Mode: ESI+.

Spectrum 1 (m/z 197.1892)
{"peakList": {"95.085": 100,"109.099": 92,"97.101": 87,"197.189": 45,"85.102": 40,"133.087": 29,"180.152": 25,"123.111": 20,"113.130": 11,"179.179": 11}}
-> Mass differences fit H2O to 179.179. Composition C13H25O+; not identified further. This scan alone may not settle the call. Observed at 6.7 min.
Possible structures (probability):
  Tridecanoic acid, CCCCCCCCCCCCC(=O)O as [M+H-H2O]+, p=0.18
  dicyclohexylmethanol, OC(C1CCCCC1)C1CCCCC1 as [M+H]+, p=0.03
  something else, p=0.79

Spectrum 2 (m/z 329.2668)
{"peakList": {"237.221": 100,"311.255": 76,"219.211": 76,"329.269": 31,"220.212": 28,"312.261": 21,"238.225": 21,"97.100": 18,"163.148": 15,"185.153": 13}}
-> Mass differences fit H2O to 311.255. Peaks explained: 311.255 C19H35O3+, 237.221 C16H29O+, 219.211 C16H27+, 185.153 C11H21O2+, 163.148 C12H19+. A weak lead: MG 16:1, C19H36O4, [M+H]+. Observed at 6.7 min.

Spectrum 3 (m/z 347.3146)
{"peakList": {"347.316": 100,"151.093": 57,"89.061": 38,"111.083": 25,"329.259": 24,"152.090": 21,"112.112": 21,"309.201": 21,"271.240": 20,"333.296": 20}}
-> Composition C20H43O4+; not identified further. This scan alone may not settle the call. Much of the strong signal is not assigned to this ion. Observed at 6.7 min.

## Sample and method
Species: Homo sapiens
Acquired on: maXis
Preparation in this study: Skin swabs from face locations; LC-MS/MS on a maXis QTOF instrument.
Time: day 1, 24 hours after first use
Material: facial skin swab
Treatment: Colgate facial cleanser
Project: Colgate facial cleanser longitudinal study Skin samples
